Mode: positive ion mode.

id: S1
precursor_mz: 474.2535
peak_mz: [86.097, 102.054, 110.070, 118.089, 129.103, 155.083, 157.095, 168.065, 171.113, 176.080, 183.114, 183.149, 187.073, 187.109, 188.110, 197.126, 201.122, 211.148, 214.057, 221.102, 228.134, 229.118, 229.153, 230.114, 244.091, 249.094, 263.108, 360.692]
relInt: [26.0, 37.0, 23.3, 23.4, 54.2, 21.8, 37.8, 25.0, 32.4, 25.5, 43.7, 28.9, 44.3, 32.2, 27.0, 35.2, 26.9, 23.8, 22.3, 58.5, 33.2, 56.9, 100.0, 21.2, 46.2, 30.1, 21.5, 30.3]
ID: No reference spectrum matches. Formula: undetermined. Small ions: 102.054 C4H8NO2+, 86.097 C5H12N+. Often a marker: 86.097 (leucine or isoleucine immonium); isomers are possible. It comes off at 2.2 min.

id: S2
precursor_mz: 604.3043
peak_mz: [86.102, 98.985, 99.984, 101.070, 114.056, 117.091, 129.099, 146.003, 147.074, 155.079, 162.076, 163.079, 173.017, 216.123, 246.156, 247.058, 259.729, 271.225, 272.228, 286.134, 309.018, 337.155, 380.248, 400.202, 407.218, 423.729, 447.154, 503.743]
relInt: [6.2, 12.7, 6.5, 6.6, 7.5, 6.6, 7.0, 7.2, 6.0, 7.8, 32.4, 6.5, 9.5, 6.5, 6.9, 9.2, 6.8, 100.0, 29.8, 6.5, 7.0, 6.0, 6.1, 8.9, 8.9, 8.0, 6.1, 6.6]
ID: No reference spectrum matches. Formula: undetermined. Small ions: 114.056 C5H8NO2+, 101.070 C4H9N2O+. It comes off at 5.4 min.

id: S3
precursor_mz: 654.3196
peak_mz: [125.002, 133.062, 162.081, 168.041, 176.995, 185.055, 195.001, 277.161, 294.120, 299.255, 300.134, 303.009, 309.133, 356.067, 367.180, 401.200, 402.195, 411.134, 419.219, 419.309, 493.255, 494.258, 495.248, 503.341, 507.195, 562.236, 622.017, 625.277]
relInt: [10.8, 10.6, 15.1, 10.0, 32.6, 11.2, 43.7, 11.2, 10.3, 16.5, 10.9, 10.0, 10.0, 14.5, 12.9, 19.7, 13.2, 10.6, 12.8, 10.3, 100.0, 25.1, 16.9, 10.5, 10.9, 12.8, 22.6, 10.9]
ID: Likely formula C27H54NO13P ([M+Na]+, ion C27H54NNaO13P+). Another ion of the same compound would help confirm this. (p = 0.87). It comes off at 6.0 min.
Fragment ions: 133.062 C7H10NaO+; 277.161 C20H21O+; 299.255 C18H35O3+; 507.195 C20H37NaO11P+

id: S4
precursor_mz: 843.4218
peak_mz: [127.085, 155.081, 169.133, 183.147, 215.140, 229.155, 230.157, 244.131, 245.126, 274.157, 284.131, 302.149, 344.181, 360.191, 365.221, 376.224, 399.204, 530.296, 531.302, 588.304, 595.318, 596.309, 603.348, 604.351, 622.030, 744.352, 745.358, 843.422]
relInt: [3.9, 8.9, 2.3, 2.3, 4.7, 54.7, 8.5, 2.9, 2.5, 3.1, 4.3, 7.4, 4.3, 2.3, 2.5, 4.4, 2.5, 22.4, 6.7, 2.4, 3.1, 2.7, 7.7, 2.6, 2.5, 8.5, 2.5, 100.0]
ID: Likely formula C38H60N8O12 ([M+Na]+, ion C38H60N8NaO12+). Another ion of the same compound would help confirm this. (p = 0.85). It comes off at 3.7 min.
Fragment ions: 183.147 C8H20N2NaO+; 843.422 C38H60N8NaO12+ (precursor)

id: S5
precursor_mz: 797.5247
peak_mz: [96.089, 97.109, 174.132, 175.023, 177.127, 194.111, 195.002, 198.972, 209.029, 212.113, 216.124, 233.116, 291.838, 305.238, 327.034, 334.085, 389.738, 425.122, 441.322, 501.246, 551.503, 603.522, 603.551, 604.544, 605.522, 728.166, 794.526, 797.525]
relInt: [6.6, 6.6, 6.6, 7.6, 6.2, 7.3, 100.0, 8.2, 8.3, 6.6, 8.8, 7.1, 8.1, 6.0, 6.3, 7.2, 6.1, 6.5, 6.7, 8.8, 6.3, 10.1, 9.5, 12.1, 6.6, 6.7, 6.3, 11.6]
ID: Ion formula probably C42H79NaO10P+. It comes off at 8.9 min.
Fragment ions: 177.127 C12H17O+; 195.002 C3H9NaO6P+; 797.525 C42H79NaO10P+ (precursor)

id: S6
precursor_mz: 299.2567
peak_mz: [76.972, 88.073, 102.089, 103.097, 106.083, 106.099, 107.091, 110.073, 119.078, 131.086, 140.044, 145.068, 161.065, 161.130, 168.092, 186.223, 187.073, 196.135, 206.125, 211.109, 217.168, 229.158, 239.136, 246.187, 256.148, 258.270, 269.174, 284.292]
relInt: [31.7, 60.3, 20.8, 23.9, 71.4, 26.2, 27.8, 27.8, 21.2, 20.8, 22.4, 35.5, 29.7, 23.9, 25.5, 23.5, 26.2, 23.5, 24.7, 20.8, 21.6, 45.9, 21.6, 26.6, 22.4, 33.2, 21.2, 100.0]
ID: Ion formula probably C18H35O3+. This scan alone may not settle the call. Much of the strong signal is not assigned to this ion. It comes off at 6.0 min.

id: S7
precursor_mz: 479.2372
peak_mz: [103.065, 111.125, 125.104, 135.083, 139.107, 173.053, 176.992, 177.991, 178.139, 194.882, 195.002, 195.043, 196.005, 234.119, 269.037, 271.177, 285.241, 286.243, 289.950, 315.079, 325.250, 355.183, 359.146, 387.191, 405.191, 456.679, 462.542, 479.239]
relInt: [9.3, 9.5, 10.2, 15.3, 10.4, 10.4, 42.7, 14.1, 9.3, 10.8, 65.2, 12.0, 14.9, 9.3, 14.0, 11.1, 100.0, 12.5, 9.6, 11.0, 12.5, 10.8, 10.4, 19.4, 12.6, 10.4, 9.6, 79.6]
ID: Tentatively the lipid LPG 14:0 (C20H41O9P, [M+Na]+). Another ion of the same compound would help confirm this. (p = 0.63). It comes off at 5.9 min.
Fragment ions: 176.992 C3H7NaO5P+; 269.037 C6H15NaO8P+; 285.241 C17H33O3+; 315.079 C8H21NaO9P+; 325.250 C16H38O4P+; 359.146 C13H28O9P+; 479.239 C20H41NaO9P+ (precursor)

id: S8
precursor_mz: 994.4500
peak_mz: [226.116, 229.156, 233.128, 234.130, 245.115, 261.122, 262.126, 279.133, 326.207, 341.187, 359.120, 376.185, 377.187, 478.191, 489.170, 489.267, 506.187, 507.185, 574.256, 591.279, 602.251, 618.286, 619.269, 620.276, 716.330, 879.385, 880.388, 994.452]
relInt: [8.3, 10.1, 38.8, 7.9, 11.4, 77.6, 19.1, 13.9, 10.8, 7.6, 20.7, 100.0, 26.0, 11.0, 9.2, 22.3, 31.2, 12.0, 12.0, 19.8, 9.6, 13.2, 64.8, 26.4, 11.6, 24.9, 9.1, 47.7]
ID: Ion formula probably C47H64N9O15+. (p = 0.61). It comes off at 3.8 min.
Fragment ions: 229.156 C11H21N2O3+; 994.452 C47H64N9O15+ (precursor)

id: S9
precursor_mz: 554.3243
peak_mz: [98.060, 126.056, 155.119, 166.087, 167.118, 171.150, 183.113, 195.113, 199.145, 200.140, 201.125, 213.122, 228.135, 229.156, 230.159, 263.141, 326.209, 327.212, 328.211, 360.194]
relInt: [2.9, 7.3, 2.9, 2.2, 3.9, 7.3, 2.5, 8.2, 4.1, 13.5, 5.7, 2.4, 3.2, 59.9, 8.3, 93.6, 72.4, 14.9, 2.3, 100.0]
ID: Ion formula probably C26H44N5O8+. (p = 0.54). It comes off at 3.5 min.
Fragment ions: 126.056 C6H8NO2+; 171.150 C9H19N2O+; 195.113 C10H15N2O2+; 199.145 C10H19N2O2+; 200.140 C9H18N3O2+; 201.125 C9H17N2O3+; 229.156 C11H21N2O3+

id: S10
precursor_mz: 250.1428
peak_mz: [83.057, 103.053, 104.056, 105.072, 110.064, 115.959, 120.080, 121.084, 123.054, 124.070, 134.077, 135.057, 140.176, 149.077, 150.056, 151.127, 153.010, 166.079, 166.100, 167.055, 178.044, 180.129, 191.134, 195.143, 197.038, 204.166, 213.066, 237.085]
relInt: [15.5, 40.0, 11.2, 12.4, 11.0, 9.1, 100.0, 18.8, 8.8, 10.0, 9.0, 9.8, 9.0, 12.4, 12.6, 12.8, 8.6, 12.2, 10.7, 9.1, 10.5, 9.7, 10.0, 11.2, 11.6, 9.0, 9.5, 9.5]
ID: Ion formula probably C14H20NO3+. (p = 0.81). It comes off at 4.4 min.
Fragment ions: 103.053 C8H7+; 120.080 C8H10N+; 150.056 C8H8NO2+

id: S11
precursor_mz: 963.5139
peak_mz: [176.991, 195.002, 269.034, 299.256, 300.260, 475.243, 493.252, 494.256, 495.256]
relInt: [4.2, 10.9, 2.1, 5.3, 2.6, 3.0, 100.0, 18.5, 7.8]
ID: Ion formula probably C42H86NaO18P2+. It comes off at 6.2 min.

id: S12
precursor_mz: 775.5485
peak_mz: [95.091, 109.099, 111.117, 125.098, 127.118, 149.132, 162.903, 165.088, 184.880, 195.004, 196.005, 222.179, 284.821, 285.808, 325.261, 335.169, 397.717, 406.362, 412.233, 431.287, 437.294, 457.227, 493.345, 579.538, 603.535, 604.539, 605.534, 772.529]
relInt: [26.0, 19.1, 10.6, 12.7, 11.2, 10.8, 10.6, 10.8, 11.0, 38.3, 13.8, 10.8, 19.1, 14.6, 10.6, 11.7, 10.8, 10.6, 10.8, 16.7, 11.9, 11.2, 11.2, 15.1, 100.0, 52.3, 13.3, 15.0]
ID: Likely formula C42H79O10P ([M+H]+, ion C42H80O10P+). (p = 0.87). It comes off at 8.7 min.
Fragment ions: 109.099 C8H13+; 111.117 C8H15+; 125.098 C8H13O+; 149.132 C11H17+; 195.004 C5H8O6P+; 431.287 C23H44O5P+; 437.294 C25H41O6+; 579.538 C37H71O4+; 603.535 C39H71O4+

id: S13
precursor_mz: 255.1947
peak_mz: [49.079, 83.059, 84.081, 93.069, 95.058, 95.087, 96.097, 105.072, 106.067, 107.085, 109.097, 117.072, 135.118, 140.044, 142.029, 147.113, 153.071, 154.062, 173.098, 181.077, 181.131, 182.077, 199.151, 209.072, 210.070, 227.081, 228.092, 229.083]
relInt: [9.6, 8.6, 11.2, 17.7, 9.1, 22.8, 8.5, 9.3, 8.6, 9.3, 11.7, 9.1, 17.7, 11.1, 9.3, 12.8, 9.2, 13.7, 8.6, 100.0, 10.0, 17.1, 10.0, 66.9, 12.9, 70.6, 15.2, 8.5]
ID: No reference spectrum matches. Formula: undetermined. Small ions: 135.118 C10H15+, 95.087 C7H11+. It comes off at 4.7 min.

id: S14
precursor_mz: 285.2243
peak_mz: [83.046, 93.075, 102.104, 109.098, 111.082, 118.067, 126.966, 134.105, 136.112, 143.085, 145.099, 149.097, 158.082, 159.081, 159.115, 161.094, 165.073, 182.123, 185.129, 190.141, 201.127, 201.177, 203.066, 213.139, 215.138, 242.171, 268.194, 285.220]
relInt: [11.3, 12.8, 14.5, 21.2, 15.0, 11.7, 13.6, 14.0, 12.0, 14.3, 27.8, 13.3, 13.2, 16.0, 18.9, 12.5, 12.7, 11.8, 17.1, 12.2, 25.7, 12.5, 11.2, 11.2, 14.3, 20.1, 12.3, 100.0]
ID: Ion formula probably C20H29O+. This scan alone may not settle the call. Much of the strong signal is not assigned to this ion. It comes off at 7.8 min.

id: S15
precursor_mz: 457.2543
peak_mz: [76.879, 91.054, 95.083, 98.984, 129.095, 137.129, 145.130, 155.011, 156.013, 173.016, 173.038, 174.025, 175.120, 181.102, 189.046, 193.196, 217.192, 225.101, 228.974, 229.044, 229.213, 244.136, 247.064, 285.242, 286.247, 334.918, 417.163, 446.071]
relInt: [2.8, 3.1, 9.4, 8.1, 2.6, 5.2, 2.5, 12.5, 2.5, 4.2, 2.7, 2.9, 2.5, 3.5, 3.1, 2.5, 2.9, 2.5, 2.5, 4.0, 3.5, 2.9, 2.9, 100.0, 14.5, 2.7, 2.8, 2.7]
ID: Tentatively the lipid LPG 14:0 (C20H41O9P, [M+H]+). (p = 0.64). It comes off at 5.9 min.
Fragment ions: 98.984 H4O4P+; 155.011 C3H8O5P+; 285.242 C17H33O3+

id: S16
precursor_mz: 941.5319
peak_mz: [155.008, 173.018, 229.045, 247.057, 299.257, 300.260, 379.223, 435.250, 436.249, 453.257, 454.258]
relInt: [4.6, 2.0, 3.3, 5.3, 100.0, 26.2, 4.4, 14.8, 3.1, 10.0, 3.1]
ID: Tentatively the lipid LPG 15:0 (C21H43O9P, [2M+H]+). Another ion of the same compound would help confirm this. (p = 0.62). It comes off at 6.2 min.
Fragment ions: 299.257 C18H35O3+

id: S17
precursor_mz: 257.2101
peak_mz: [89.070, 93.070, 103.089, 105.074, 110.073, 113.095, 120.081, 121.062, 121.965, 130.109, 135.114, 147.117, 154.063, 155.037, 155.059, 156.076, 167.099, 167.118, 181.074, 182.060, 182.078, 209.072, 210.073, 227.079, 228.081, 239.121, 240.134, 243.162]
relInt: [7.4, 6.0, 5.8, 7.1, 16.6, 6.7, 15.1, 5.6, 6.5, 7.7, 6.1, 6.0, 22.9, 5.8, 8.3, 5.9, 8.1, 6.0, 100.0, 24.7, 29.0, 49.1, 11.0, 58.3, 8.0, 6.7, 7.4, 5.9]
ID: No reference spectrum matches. Formula: undetermined. It comes off at 4.7 min.

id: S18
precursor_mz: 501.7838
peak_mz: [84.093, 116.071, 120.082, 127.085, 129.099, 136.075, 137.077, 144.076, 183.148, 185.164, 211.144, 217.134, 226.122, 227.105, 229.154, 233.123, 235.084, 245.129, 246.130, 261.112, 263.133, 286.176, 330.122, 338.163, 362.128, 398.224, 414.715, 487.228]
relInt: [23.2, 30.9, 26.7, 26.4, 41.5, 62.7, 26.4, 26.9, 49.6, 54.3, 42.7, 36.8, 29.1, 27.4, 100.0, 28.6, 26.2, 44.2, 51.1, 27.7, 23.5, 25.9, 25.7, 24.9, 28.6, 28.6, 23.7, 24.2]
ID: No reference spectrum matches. Formula: undetermined. Small ions: 116.071 C5H10NO2+. It comes off at 4.3 min.

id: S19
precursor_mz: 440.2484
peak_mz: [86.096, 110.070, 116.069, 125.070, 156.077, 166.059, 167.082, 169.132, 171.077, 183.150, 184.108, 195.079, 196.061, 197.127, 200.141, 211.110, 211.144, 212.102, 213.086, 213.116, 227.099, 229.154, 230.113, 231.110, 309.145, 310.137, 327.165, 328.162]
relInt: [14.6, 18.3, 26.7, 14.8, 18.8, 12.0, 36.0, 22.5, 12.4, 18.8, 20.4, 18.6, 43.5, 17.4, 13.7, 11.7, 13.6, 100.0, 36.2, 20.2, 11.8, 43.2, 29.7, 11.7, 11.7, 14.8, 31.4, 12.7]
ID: Likely formula C20H33N5O6 ([M+H]+, ion C20H34N5O6+). This scan alone may not settle the call. (p = 0.84). It comes off at 2.2 min.
Structure candidates for C20H33N5O6 [M+H]+, most likely first: CCC(C)C(NC(=O)C1CCCN1)C(=O)N1CCCC1C(=O)NC(CC(N)=O)C(=O)O (in silico), p=0.10; CC(C)CC(NC(=O)C1CCCN1)C(=O)N1CCCC1C(=O)NC(CC(N)=O)C(=O)O (in silico), p=0.07; none of these, p=0.83
Fragment ions: 86.096 C5H12N+; 110.070 C5H8N3+; 125.070 C6H9N2O+; 156.077 C6H10N3O2+; 167.082 C8H11N2O2+; 171.077 C7H11N2O3+; 183.150 C10H19N2O+; 184.108 C8H14N3O2+; 200.141 C9H18N3O2+; 211.144 C11H19N2O2+; 212.102 C9H14N3O3+; 213.086 C9H13N2O4+; 227.099 C5H15N4O6+; 229.154 C11H21N2O3+; 230.113 C9H16N3O4+; 231.110 C8H15N4O4+; 309.145 C15H21N2O5+; 310.137 C14H20N3O5+; 327.165 C14H23N4O5+; 328.162 C13H22N5O5+

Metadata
Source given for the study: environmental samples
Acquired on: maXis
Preparation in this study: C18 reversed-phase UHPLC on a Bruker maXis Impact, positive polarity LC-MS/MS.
Setting: cave
Material: bacterial isolate
Study: Cave Bacteria Metabolic Profiling
Accession: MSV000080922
